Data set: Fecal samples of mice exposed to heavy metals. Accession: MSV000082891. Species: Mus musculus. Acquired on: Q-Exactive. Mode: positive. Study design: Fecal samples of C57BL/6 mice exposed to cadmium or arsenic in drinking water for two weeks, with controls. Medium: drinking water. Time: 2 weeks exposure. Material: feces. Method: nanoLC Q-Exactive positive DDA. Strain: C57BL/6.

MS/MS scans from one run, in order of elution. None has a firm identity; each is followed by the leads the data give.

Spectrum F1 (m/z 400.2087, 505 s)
70.066 : 16 (C4H8N+);
71.069 : 1;
72.082 : 2 (C4H10N+);
84.045 : 1;
84.081 : 5 (C5H10N+);
86.097 : 5 (C5H12N+);
95.061 : 1 (C5H7N2+);
102.055 : 1;
110.072 : 5 (C5H8N3+);
112.087 : 1;
114.067 : 1;
116.071 : 5 (C5H10NO2+);
128.071 : 1;
129.103 : 1 (C6H13N2O+);
130.087 : 1 (C6H12NO2+);
136.076 : 1;
139.050 : 1 (C6H7N2O2+);
140.082 : 1;
156.077 : 4 (C6H10N3O2+);
172.072 : 1 (C6H10N3O3+);
183.119 : 25;
187.109 : 1;
197.116 : 5 (C9H15N3O2+•);
199.120 : 1;
213.124 : 3 (C10H17N2O3+);
285.158 : 1;
287.103 : 1 (C15H15N2O4+);
296.172 : 5 (C12H26NO7+);
336.194 : 1;
339.192 : 1 (C17H27N2O5+);
354.203 : 24 (C17H28N3O5+);
355.190 : 1;
356.219 : 3 (C17H30N3O5+);
382.195 : 1;
393.225 : 1;
400.208 : 100 (C18H30N3O7+ (precursor))
Best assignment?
Tentative composition C18H30N3O7+. This ion alone may not settle the call.

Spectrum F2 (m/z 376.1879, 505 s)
60.045 : 1 (C2H6NO+);
70.030 : 2 (C3H4NO+);
70.066 : 21 (C4H8N+);
72.082 : 7 (C4H10N+);
74.061 : 2 (C3H8NO+);
84.045 : 4 (C4H6NO+);
84.082 : 15 (C5H10N+);
86.097 : 10 (C5H12N+);
88.040 : 2 (C3H6NO2+);
102.055 : 2 (C4H8NO2+);
110.072 : 6 (C5H8N3+);
112.088 : 1 (C5H10N3+);
114.067 : 3 (C4H8N3O+);
116.071 : 14 (C5H10NO2+);
120.081 : 5 (C8H10N+);
128.071 : 2 (C6H10NO2+);
129.103 : 2 (C6H13N2O+);
130.051 : 2 (C5H8NO3+);
130.087 : 8 (C6H12NO2+);
136.076 : 3 (C8H10NO+);
140.071 : 5 (C7H10NO2+);
147.068 : 1;
147.113 : 9 (C6H15N2O2+);
148.076 : 8 (C9H10NO+);
156.077 : 6 (C6H10N3O2+);
181.050 : 3 (C9H9O4+);
184.076 : 2;
207.066 : 2 (C11H11O4+);
234.113 : 2 (C13H16NO3+);
287.139 : 2 (C16H19N2O3+);
288.135 : 2 (C15H18N3O3+);
318.120 : 2;
330.183 : 3 (C18H24N3O3+);
332.151 : 2 (C18H22NO5+);
358.135 : 2;
376.188 : 100 (C19H26N3O5+ (precursor))
Annotation?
Tentative composition C19H26N3O5+.

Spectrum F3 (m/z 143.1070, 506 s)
54.035 : 14;
55.019 : 7 (C3H3O+);
55.055 : 79 (C4H7+);
57.034 : 7 (C3H5O+);
57.071 : 12 (C4H9+);
59.050 : 14 (C3H7O+);
62.930 : 9;
67.055 : 10 (C5H7+);
69.034 : 12 (C4H5O+);
69.071 : 77 (C5H9+);
71.050 : 23 (C4H7O+);
73.066 : 10 (C4H9O+);
79.055 : 19 (C6H7+);
80.940 : 36;
81.071 : 18 (C6H9+);
83.050 : 25 (C5H7O+);
83.086 : 75 (C6H11+);
84.045 : 12;
84.960 : 77;
85.029 : 8 (C4H5O2+);
85.066 : 15 (C5H9O+);
97.008 : 10;
97.040 : 10;
97.065 : 100 (C6H9O+);
97.102 : 95 (C7H13+);
98.951 : 18;
102.014 : 7;
102.971 : 6;
107.086 : 21 (C8H11+);
115.076 : 10 (C6H11O2+);
120.024 : 53;
125.024 : 7;
125.060 : 35;
125.071 : 30;
125.097 : 35 (C8H13O+);
143.107 : 27 (C8H15O2+ (precursor))
Annotation?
Ion C8H15O2+, likely [M+H]+ of C8H14O2; structure open.

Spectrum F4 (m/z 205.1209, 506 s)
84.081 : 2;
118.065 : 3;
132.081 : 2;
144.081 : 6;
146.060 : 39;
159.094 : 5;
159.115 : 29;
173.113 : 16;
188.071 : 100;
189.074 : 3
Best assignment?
Tentative composition C9H13N6+. Possibly formed in the source. Much of the strong signal is not assigned to this ion.

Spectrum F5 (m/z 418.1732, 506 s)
70.066 : 24 (C4H8N+);
71.050 : 2;
72.082 : 4 (C4H10N+);
84.045 : 2 (C4H6NO+);
84.082 : 9 (C5H10N+);
86.097 : 8 (C5H12N+);
88.040 : 1;
95.061 : 4 (C5H7N2+);
110.072 : 3 (C5H8N3+);
112.087 : 2 (C5H10N3+);
113.071 : 5 (C5H9N2O+);
114.067 : 1;
116.071 : 8 (C5H10NO2+);
120.081 : 2 (C8H10N+);
122.072 : 1;
128.071 : 2;
129.103 : 6 (C6H13N2O+);
130.087 : 6 (C6H12NO2+);
130.098 : 3 (C5H12N3O+);
136.076 : 1;
147.113 : 7 (C6H15N2O2+);
156.077 : 3 (C6H10N3O2+);
184.074 : 1;
261.088 : 23 (C13H13N2O4+);
271.097 : 2;
313.119 : 2;
315.135 : 3 (C17H19N2O4+);
340.130 : 17 (C18H18N3O4+);
357.156 : 2 (C18H21N4O4+);
358.140 : 44 (C18H20N3O5+);
359.124 : 30;
374.181 : 1;
383.136 : 8 (C19H19N4O5+);
400.162 : 17 (C19H22N5O5+);
401.146 : 8 (C19H21N4O6+);
418.173 : 100 (C19H24N5O6+ (precursor))
Which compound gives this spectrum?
Likely CCn1cc(C(=O)NC(CCCNC(=N)N)C(=O)O)c(=O)c2cc3c(cc21)OCO3 or a close isomer (C19H23N5O6, [M+H]+).
Structure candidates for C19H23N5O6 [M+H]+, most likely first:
  CCn1cc(C(=O)NC(CCCNC(=N)N)C(=O)O)c(=O)c2cc3c(cc21)OCO3: 0.13
  something else: 0.87

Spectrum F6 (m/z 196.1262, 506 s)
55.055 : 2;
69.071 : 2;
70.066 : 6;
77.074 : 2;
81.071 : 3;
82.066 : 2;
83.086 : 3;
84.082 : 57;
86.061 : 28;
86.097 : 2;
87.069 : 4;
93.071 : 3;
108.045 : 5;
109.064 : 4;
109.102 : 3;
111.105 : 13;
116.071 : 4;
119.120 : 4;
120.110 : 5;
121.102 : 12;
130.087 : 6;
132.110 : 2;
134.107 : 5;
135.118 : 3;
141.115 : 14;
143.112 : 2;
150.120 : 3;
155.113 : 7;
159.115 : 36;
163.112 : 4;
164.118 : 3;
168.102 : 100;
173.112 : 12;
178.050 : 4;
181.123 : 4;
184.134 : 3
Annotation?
Not annotated.

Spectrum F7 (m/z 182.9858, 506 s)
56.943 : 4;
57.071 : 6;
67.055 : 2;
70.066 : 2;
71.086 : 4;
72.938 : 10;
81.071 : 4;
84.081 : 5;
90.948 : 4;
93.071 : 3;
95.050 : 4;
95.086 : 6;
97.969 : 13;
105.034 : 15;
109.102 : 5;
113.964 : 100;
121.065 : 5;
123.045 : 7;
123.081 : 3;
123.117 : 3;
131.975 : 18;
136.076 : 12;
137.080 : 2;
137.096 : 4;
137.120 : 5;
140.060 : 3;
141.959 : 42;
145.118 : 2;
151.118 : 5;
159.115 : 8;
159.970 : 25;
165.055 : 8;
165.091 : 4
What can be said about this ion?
Reads as iron adduct ion (FeC5H7N2O2+). A better scan would help confirm this.

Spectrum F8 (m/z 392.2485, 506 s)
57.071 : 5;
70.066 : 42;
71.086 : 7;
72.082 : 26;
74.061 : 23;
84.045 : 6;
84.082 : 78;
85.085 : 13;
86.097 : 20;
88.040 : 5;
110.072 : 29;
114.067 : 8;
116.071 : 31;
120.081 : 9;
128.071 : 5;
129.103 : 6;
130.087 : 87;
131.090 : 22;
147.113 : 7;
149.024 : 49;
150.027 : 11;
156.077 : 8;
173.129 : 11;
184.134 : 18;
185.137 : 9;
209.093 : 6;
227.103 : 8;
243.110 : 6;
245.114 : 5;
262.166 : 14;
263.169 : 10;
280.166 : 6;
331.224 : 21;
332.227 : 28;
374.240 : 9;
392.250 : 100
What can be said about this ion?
Tentative formulas, best first: C19H38NO5S+ 0.14. Mass differences fit H2O to 374.240, C2H4O2 to 332.227. Fragments with one fitting formula: 156.077 C6H10N3O2+, 147.113 C6H15N2O2+, 120.081 C8H10N+, 116.071 C5H10NO2+, 114.067 C4H8N3O+, 88.040 C3H6NO2+, 86.097 C5H12N+, 84.082 C5H10N+, 84.045 C4H6NO+, 74.061 C3H8NO+, 72.082 C4H10N+, 71.086 C5H11+, 70.066 C4H8N+, 57.071 C4H9+.

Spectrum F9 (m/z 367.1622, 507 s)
70.066 : 19 (C4H8N+);
72.082 : 5 (C4H10N+);
84.045 : 4;
84.082 : 17 (C5H10N+);
86.097 : 11 (C5H12N+);
102.056 : 2;
110.072 : 5 (C5H8N3+);
116.071 : 12 (C5H10NO2+);
120.081 : 2;
130.087 : 8 (C6H12NO2+);
136.076 : 5 (C8H10NO+);
147.092 : 4 (C9H11N2+);
156.077 : 3;
207.113 : 3;
215.140 : 2;
224.140 : 3;
238.144 : 7 (C13H20NO3+);
281.150 : 100 (C14H21N2O4+);
282.154 : 3;
303.135 : 3;
324.156 : 7 (C15H22N3O5+);
350.136 : 25 (C16H20N3O6+)
Annotation?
Tentative composition C16H23N4O6+.

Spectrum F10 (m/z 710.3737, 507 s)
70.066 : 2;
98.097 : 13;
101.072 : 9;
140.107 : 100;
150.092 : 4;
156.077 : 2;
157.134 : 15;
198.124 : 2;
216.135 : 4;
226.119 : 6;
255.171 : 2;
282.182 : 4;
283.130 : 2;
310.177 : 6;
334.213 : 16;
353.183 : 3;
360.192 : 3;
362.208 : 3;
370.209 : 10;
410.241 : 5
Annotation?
Fragments with one fitting formula: 101.072 C4H9N2O+, 98.097 C6H12N+.

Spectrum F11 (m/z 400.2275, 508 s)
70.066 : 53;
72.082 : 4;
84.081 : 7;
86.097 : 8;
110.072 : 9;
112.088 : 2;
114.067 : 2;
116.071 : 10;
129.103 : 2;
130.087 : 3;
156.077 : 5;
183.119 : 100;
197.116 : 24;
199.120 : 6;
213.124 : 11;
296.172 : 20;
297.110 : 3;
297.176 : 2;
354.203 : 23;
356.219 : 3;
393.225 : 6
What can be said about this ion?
Fragments with one fitting formula: 156.077 C6H10N3O2+, 116.071 C5H10NO2+, 110.072 C5H8N3+, 86.097 C5H12N+, 84.081 C5H10N+, 70.066 C4H8N+.

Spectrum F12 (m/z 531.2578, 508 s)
70.066 : 47 (C4H8N+);
72.082 : 23 (C4H10N+);
84.045 : 7 (C4H6NO+);
84.082 : 36 (C5H10N+);
86.097 : 48 (C5H12N+);
110.072 : 10 (C5H8N3+);
114.067 : 13 (C4H8N3O+);
116.071 : 22 (C5H10NO2+);
123.056 : 15 (C6H7N2O+);
126.055 : 15 (C6H8NO2+);
129.103 : 100 (C6H13N2O+);
130.066 : 6 (C9H8N+);
130.087 : 7 (C6H12NO2+);
141.103 : 7 (C7H13N2O+);
156.077 : 9 (C6H10N3O2+);
159.092 : 28 (C10H11N2+);
169.098 : 9 (C8H13N2O2+);
170.060 : 27 (C11H8NO+);
186.124 : 79 (C8H16N3O2+);
187.072 : 13 (C7H11N2O4+);
195.114 : 17 (C10H15N2O2+);
198.124 : 15 (C9H16N3O2+);
199.072 : 11 (C8H11N2O4+);
213.124 : 61 (C10H17N2O3+);
214.119 : 42 (C9H16N3O3+);
215.140 : 20 (C10H19N2O3+);
216.135 : 40 (C9H18N3O3+);
217.083 : 23 (C8H13N2O5+);
222.125 : 6 (C11H16N3O2+);
243.134 : 22 (C11H19N2O4+);
257.076 : 7;
299.103 : 16 (C16H15N2O4+);
310.177 : 66 (C15H24N3O4+);
327.203 : 11 (C15H27N4O4+);
345.178 : 6 (C14H25N4O6+);
531.258 : 10 (C25H35N6O7+ (precursor))
Identity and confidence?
Tentative composition C25H35N6O7+.
Structure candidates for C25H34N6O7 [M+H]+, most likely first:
  NCCCCC1NC(=O)C(CO)NC(=O)C(CCC(=O)O)NC(=O)C(Cc2c[nH]c3ccccc23)NC1=O (in silico): 0.13
  something else: 0.87

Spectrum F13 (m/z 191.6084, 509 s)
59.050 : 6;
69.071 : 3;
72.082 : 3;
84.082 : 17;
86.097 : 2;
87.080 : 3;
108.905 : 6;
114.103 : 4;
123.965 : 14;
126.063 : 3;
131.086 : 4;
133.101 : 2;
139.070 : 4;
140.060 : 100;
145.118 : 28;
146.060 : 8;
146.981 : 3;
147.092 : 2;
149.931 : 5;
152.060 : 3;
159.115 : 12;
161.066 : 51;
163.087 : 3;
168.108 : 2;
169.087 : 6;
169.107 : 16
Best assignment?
No confident match or formula.

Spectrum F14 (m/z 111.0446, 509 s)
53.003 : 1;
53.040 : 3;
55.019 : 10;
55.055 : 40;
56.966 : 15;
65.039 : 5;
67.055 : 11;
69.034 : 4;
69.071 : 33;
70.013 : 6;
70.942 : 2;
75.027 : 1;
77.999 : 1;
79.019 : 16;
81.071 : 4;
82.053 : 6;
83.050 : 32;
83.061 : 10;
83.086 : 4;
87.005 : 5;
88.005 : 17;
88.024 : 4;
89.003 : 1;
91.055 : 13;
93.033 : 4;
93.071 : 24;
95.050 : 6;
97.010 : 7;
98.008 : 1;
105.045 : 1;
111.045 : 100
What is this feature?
Ion C6H7O2+, likely [M+H]+ of C6H6O2; structure open.

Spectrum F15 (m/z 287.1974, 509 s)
67.055 : 2 (C5H7+);
69.071 : 3 (C5H9+);
70.066 : 10 (C4H8N+);
72.082 : 33 (C4H10N+);
73.066 : 3 (C4H9O+);
84.045 : 2 (C4H6NO+);
84.082 : 13 (C5H10N+);
86.097 : 7 (C5H12N+);
98.061 : 5 (C5H8NO+);
109.102 : 4 (C8H13+);
110.072 : 3;
111.117 : 5 (C8H15+);
115.087 : 3 (C5H11N2O+);
116.071 : 10 (C5H10NO2+);
120.081 : 3 (C8H10N+);
130.087 : 3 (C6H12NO2+);
135.081 : 2;
137.097 : 2;
153.091 : 3 (C9H13O2+);
163.076 : 2;
181.086 : 2;
206.154 : 3 (C13H20NO+);
223.181 : 6 (C13H23N2O+);
224.165 : 16 (C13H22NO2+);
229.098 : 13;
233.165 : 9 (C14H21N2O+);
234.149 : 5 (C14H20NO2+);
241.191 : 16 (C13H25N2O2+);
241.994 : 2;
246.124 : 2;
251.176 : 47 (C14H23N2O2+);
252.159 : 8;
269.187 : 46 (C14H25N2O3+);
270.170 : 47 (C14H24NO4+);
271.120 : 10;
287.197 : 100 (C14H27N2O4+ (precursor))
Annotation?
A weak lead: FA 10:2;O3 amide of putrescine, C14H26N2O4, [M+H]+.

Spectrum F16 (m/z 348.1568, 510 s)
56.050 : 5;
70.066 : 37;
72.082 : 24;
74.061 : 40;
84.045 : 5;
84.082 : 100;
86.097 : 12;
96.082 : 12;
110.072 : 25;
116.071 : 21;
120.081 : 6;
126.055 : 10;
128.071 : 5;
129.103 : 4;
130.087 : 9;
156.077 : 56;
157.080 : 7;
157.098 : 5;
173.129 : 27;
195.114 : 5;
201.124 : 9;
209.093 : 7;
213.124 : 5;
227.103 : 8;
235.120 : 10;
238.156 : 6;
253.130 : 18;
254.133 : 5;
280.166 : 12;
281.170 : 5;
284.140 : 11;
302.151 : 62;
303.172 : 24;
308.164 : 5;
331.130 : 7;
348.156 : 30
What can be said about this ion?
Tentative formulas, best first: C17H22N3O5+ 0.68. Top candidate: [M+H]+ of C17H21N3O5. Assuming C17H22N3O5+: fragments: 331.130 C17H19N2O5+, 302.151 C16H20N3O3+, 284.140 C16H18N3O2+, 227.103 C10H15N2O4+, 213.124 C10H17N2O3+, 209.093 C10H13N2O3+, 201.124 C9H17N2O3+, 195.114 C10H15N2O2+, 173.129 C8H17N2O2+, 157.098 C7H13N2O2+, 156.077 C6H10N3O2+, 130.087 C6H12NO2+, 129.103 C6H13N2O+, 128.071 C6H10NO2+, 126.055 C6H8NO2+, 120.081 C8H10N+, 116.071 C5H10NO2+, 110.072 C5H8N3+, 96.082 C6H10N+, 86.097 C5H12N+, 84.082 C5H10N+, 84.045 C4H6NO+, 74.061 C3H8NO+, 72.082 C4H10N+, 70.066 C4H8N+, 56.050 C3H6N+. Mass differences fit CH2O2 + H2O to 284.140.
